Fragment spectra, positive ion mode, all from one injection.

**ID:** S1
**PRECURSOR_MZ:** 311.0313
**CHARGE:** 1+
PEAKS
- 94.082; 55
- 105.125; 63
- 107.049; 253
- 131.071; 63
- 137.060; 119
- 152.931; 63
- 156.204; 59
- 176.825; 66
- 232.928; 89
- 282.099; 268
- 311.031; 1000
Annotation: Best ion formula, uncertain: C15H12KO5+. Eluted at 3.9 min.

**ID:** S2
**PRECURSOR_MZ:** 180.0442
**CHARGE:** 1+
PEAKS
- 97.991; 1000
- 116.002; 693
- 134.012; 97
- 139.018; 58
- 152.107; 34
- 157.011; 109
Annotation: Probably not a sample metabolite as such: calcium adduct ion, CaC6H10N3O+. Eluted at 3.7 min.

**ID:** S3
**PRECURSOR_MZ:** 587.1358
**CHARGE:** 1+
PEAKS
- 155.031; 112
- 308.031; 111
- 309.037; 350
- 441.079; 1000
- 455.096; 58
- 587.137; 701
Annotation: Tentatively CC1OC(Oc2c(-c3ccc(O)cc3)oc3cc(OC4OC(CO)C(O)C4O)cc(O)c3c2=O)C(O)C(O)C1O or a related isomer (C26H28O14, [M+Na]+). Likely class: Flavonoids. Eluted at 3.6 min.
Peak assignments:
  155.031: C5H8NaO4+
  309.037: C15H10NaO6+
  441.079: C20H18NaO10+
  455.096: C23H19O10+
  587.137: C26H28NaO14+ precursor
Ranked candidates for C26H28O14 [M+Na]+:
  CC1OC(Oc2c(-c3ccc(O)cc3)oc3cc(OC4OC(CO)C(O)C4O)cc(O)c3c2=O)C(O)C(O)C1O (14%)
  Kaenpferol 3-xyloside 7-rhamnoside, CC1OC(Oc2cc(O)c3c(=O)c(OC4OCC(O)C(O)C4O)c(-c4ccc(O)cc4)oc3c2)C(O)C(O)C1O (9%)
  Kaempferol 3-arabinofuranoside-7-rhamnoside, CC1OC(Oc2cc(O)c3c(=O)c(OC4OC(CO)C(O)C4O)c(-c4ccc(O)cc4)oc3c2)C(O)C(O)C1O (5%)
  CC1OC(Oc2c(-c3ccc(O)cc3)oc3cc(OC4OCC(O)C(O)C4O)cc(O)c3c2=O)C(O)C(O)C1O (5%)
  other (67%)

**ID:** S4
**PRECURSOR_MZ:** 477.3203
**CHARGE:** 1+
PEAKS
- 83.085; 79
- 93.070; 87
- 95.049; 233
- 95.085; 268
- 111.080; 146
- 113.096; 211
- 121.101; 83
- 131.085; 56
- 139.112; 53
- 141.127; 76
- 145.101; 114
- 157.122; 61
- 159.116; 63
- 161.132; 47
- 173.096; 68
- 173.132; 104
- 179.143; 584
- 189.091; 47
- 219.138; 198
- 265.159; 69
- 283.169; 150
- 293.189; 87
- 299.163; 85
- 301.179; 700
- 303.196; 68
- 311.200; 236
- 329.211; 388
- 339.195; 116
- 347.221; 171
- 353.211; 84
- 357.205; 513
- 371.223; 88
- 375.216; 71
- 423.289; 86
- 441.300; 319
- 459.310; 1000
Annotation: Tentatively Makisteron-A, CC(CC(O)C(C)(O)C1CCC2(O)C3=CC(=O)C4CC(O)C(O)CC4(C)C3CCC12C)C(C)(C)O (C28H46O7, [M+H-H2O]+). Likely class: Steroids and steroid derivatives. Eluted at 3.8 min.
Peak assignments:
  83.085: C6H11+
  93.070: C7H9+
  95.049: C6H7O+
  95.085: C7H11+
  111.080: C7H11O+
  113.096: C7H13O+
  121.101: C9H13+
  131.085: C10H11+
  139.112: C9H15O+
  141.127: C9H17O+
  145.101: C11H13+
  157.122: C9H17O2+
  159.116: C12H15+
  161.132: C12H17+
  173.096: C12H13O+
  173.132: C13H17+
  179.143: C12H19O+
  189.091: C12H13O2+
  219.138: C14H19O2+
  301.179: C19H25O3+
  329.211: C21H29O3+
  347.221: C21H31O4+
  375.216: C22H31O5+
  423.289: C28H39O3+ (loss of 3 H2O)
  441.300: C28H41O4+ (loss of 2 H2O)
  459.310: C28H43O5+ (loss of H2O)
Ranked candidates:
  Makisteron-A, CC(CC(O)C(C)(O)C1CCC2(O)C3=CC(=O)C4CC(O)C(O)CC4(C)C3CCC12C)C(C)(C)O as [M+H-H2O]+ (56%)
  CC(C)C(C)C1OC1C(C)(O)C1CCC2(O)C3=CC(=O)C4CC(O)C(O)CC4(C)C3CCC12C as [M+H]+ (14%)
  makisterone B, CC(CO)C(C)CC(O)C(C)(O)C1CCC2(O)C3=CC(=O)C4CC(O)C(O)CC4(C)C3CCC12C as [M+H-H2O]+ (6%)
  Panuosterone, CC(C)C(C)(O)CC(O)C(C)(O)C1CCC2(O)C3=CC(=O)C4CC(O)C(O)CC4(C)C3CCC12C as [M+H-H2O]+ (4%)
  other (20%)

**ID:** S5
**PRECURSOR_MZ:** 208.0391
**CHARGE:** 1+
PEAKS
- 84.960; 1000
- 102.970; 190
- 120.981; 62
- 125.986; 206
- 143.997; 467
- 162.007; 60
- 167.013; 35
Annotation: Probably not a sample metabolite as such: calcium adduct ion, CaC7H10N3O2+. Eluted at 3.6 min.

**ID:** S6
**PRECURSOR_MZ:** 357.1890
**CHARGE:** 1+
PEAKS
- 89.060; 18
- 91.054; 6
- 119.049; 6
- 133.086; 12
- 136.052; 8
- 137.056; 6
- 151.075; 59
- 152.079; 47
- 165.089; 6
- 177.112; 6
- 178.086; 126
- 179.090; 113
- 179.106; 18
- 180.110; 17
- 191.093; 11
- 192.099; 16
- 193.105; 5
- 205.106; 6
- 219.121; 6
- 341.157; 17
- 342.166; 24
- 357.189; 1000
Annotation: Ion formula C21H26NO4+; adduct and structure open. What was isolated is the M+1 isotope of that ion. Eluted at 3.8 min.

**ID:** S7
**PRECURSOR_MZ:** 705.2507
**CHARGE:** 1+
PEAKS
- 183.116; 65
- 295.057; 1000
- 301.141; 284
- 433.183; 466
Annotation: Ranked ion formulas (unconfirmed): C36H42NaO13+ (88% of fragment height). Top candidate: [M+Na]+ of C36H42O13. Assuming C36H42NaO13+: fragments: 433.183 C21H30NaO8+, 301.141 C16H22NaO4+, 295.057 C15H12NaO5+, 183.116 C14H15+. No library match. Eluted at 3.9 min.

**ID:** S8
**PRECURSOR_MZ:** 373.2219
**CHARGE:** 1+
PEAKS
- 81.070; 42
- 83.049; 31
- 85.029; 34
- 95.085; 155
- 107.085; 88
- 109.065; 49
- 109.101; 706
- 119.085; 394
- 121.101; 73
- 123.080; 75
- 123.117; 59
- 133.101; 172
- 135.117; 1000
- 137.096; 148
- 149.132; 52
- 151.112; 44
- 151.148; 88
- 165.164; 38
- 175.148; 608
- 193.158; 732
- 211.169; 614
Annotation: Likely formula C19H32O7 ([M+H]+, ion C19H33O7+). Likely class: Fatty Acyls. Eluted at 3.7 min.
Peak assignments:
  81.070: C6H9+
  95.085: C7H11+
  107.085: C8H11+
  109.065: C7H9O+
  109.101: C8H13+
  119.085: C9H11+
  121.101: C9H13+
  123.080: C8H11O+
  123.117: C9H15+
  133.101: C10H13+
  135.117: C10H15+
  137.096: C9H13O+
  149.132: C11H17+
  151.112: C10H15O+
  151.148: C11H19+
  175.148: C13H19+
  193.158: C13H21O+
  211.169: C13H23O2+
Ranked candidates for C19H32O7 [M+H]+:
  CC1=CC(=O)CC(C)(C)C1CCC(C)OC1OC(CO)C(O)C(O)C1O (12%)
  other (88%)

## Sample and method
Mass spectrometer: Q Exactive
Preparation in this study: NIH natural product mixture, reversed-phase LC-MS/MS on Q Exactive in data-dependent mode, positive mode, with post-column infusion of salt solution or water; triplicate injections.
Sample: material: NIH natural product standard mixture; treatment: post-column water (control)
Dataset: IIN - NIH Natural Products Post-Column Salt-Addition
Tags: NIH Natural Product Library, MS/MS, Salt Adducts, Ion Identity Networking
